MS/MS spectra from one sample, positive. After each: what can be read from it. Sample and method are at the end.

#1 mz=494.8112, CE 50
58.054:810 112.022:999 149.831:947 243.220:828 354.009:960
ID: Likely inorganic or metal-containing ion. A better scan would help confirm this. Confidence 0.78. tR 1117 s.

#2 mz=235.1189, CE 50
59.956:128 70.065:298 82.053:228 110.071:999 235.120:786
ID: Tentatively Cyclo(his-pro), O=C1C(Cc2cnc[nH]2)N=C(O)C2CCCN12 (C11H14N4O2, [M+H]+). Likely class: Carboxylic acids and derivatives. Confidence 0.61. tR 1115 s.
Peak assignments: 70.065: C4H8N+ | 110.071: C5H8N3+ | 235.120: C11H15N4O2+ (precursor)
Chance of each structure for C11H14N4O2 [M+H]+: Cyclo(his-pro), O=C1C(Cc2cnc[nH]2)N=C(O)C2CCCN12: 0.61 | not listed: 0.39

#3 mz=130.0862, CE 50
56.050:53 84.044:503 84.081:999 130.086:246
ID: Tentatively Pipecolic acid, O=C(O)C1CCCCN1 (C6H11NO2, [M+H]+). Confidence 0.70. tR 1116 s.
Peak assignments: 56.050: C3H6N+ loss of C3H6O2 | 84.044: C4H6NO+ loss of C2H6O | 84.081: C5H10N+ loss of CH2O2 | 130.086: C6H12NO2+ (precursor)
Chance of each structure for C6H11NO2 [M+H]+: Pipecolic acid, O=C(O)C1CCCCN1: 0.70 | not listed: 0.30

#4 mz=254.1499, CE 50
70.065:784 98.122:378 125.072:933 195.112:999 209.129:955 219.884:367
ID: Tentative composition C12H20N3O3+. Confidence 0.70. tR 1114 s.
Peak assignments: 70.065: C4H8N+ | 125.072: C6H9N2O+ | 195.112: C10H15N2O2+ loss of C2H5NO | 209.129: C11H17N2O2+ loss of CH3NO

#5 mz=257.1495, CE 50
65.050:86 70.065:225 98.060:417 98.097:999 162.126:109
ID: Likely formula C12H20N2O4 ([M+H]+, ion C12H21N2O4+). Likely class: Carboxylic acids and derivatives. Confidence 0.74. tR 1113 s.
Peak assignments: 70.065: C4H8N+ | 98.060: C5H8NO+ | 98.097: C6H12N+
Chance of each structure for C12H20N2O4 [M+H]+: CCC(C)C(NC(=O)CN1CCCC1=O)C(=O)O: 0.10 | CC(C)CC(NC(=O)C1CCCN1C=O)C(=O)O (in silico): 0.06 | CCC(C)C(NC(=O)C1CCCN1C=O)C(=O)O (in silico): 0.05 | CC(C)CC(NC(=O)CN1CCCC1=O)C(=O)O: 0.03 | not listed: 0.76

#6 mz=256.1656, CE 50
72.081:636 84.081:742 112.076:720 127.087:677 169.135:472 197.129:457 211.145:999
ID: The ion is C12H22N3O3+. Confidence 0.99. tR 1115 s.
Peak assignments: 72.081: C4H10N+ | 84.081: C5H10N+ | 112.076: C6H10NO+ | 127.087: C6H11N2O+ | 197.129: C10H17N2O2+ loss of C2H5NO

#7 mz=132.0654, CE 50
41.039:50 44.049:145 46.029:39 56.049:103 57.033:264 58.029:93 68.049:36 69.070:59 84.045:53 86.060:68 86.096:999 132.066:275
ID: The ion is C5H10NO3+. Some main peaks are unassigned, so the spectrum may be mixed. The spectrum may be mixed. tR 1117 s.

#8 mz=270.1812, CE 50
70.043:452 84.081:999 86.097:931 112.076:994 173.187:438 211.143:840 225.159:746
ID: Tentative composition C13H24N3O3+. Confidence 0.58. tR 1114 s.
Peak assignments: 84.081: C5H10N+ | 86.097: C5H12N+ | 112.076: C6H10NO+ | 211.143: C11H19N2O2+ loss of C2H5NO | 225.159: C12H21N2O2+ loss of CH3NO

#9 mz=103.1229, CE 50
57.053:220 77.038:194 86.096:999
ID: Likely Cadaverine, NCCCCCN (C5H14N2, [M+H]+). Likely class: Organonitrogen compounds. Confidence 0.84. tR 1115 s.
Peak assignments: 86.096: C5H12N+ loss of NH3
Chance of each structure for C5H14N2 [M+H]+: Cadaverine, NCCCCCN: 0.84 | not listed: 0.16

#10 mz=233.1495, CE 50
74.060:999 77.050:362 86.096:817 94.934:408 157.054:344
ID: Likely formula C10H20N2O4 ([M+H]+, ion C10H21N2O4+). Likely class: Carboxylic acids and derivatives. Confidence 0.76. tR 1115 s.
Peak assignments: 74.060: C3H8NO+ | 86.096: C5H12N+

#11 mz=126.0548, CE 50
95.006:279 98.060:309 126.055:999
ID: The ion is C6H8NO2+. A better scan would help confirm this. Confidence 0.98. tR 1115 s.
Peak assignments: 98.060: C5H8NO+ loss of CO | 126.055: C6H8NO2+ (precursor)

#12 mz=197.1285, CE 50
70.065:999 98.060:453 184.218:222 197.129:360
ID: Likely formula C10H16N2O2 ([M+H]+, ion C10H17N2O2+). Confidence 0.76. tR 1116 s.
Peak assignments: 70.065: C4H8N+ | 98.060: C5H8NO+ loss of C5H9NO | 197.129: C10H17N2O2+ (precursor)

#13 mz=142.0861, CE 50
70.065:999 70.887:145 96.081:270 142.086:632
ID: Likely formula C7H11NO2 ([M+H]+, ion C7H12NO2+). Confidence 0.72. tR 1113 s.
Peak assignments: 70.065: C4H8N+ loss of C3H4O2 | 96.081: C6H10N+ loss of CH2O2 | 142.086: C7H12NO2+ (precursor)

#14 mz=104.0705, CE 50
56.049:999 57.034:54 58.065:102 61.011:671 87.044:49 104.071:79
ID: Likely formula C4H9NO2 ([M+H]+, ion C4H10NO2+). Confidence 0.86. tR 1114 s.
Peak assignments: 56.049: C3H6N+ loss of CH4O2 | 57.034: C3H5O+ loss of CH5NO | 58.065: C3H8N+ loss of CH2O2 | 87.044: C4H7O2+ loss of NH3 | 104.071: C4H10NO2+ (precursor)
Chance of each structure for C4H9NO2 [M+H]+: (3-aminooxetan-3-yl)methanol, NC1(CO)COC1: 0.11 | not listed: 0.89

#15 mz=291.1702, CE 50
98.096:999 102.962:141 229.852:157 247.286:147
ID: Likely formula C16H22N2O3 ([M+H]+, ion C16H23N2O3+). Confidence 0.83. tR 1116 s.
Peak assignments: 98.096: C6H12N+
Chance of each structure for C16H22N2O3 [M+H]+: ethyl piperidinoacetylaminobenzoate, CCOC(=O)c1ccc(NC(=O)CN2CCCCC2)cc1: 0.41 | not listed: 0.59

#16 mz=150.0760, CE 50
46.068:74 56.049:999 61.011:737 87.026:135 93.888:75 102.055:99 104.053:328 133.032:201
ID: Likely formula C5H11NO4 ([M+H]+, ion C5H12NO4+). Some main peaks are unassigned, so the spectrum may be mixed. The spectrum may be mixed. tR 1114 s.

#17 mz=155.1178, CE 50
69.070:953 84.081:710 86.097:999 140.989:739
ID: Likely formula C8H14N2O ([M+H]+, ion C8H15N2O+). Confidence 0.81. tR 1114 s.
Peak assignments: 69.070: C5H9+ loss of C3H6N2O | 84.081: C5H10N+ loss of C3H5NO | 86.097: C5H12N+ loss of C3H3NO

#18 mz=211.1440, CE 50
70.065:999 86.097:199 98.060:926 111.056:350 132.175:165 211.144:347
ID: Likely formula C11H18N2O2 ([M+H]+, ion C11H19N2O2+). Likely class: Carboxylic acids and derivatives. Confidence 0.86. tR 1113 s.
Peak assignments: 70.065: C4H8N+ | 86.097: C5H12N+ | 98.060: C5H8NO+ | 111.056: C5H7N2O+ | 211.144: C11H19N2O2+ (precursor)
Chance of each structure for C11H18N2O2 [M+H]+: Cyclo(proline-leucine), CC(C)CC1NC(=O)C2CCCN2C1=O: 0.14 | not listed: 0.86

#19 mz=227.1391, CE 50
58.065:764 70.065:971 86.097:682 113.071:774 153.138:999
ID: Tentative composition C11H19N2O3+. Confidence 0.76. tR 1116 s.
Peak assignments: 58.065: C3H8N+ | 70.065: C4H8N+ | 86.097: C5H12N+ | 113.071: C5H9N2O+ | 153.138: C9H17N2+ loss of C2H2O3

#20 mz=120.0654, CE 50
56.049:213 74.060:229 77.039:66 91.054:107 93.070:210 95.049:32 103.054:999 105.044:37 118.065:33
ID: The ion is C4H10NO3+. tR 1117 s.

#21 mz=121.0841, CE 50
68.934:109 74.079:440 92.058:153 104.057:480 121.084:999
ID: The ion is C8H10N+. What was isolated is the M+1 isotope of that ion. The spectrum may be mixed. tR 1116 s.

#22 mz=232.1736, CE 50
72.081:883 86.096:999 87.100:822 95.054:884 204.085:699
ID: The ion is C11H23N2O3+. What was isolated is the M+1 isotope of that ion. tR 1114 s.

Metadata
Instrument: Thermo Orbitrap Exploris 240
Sample: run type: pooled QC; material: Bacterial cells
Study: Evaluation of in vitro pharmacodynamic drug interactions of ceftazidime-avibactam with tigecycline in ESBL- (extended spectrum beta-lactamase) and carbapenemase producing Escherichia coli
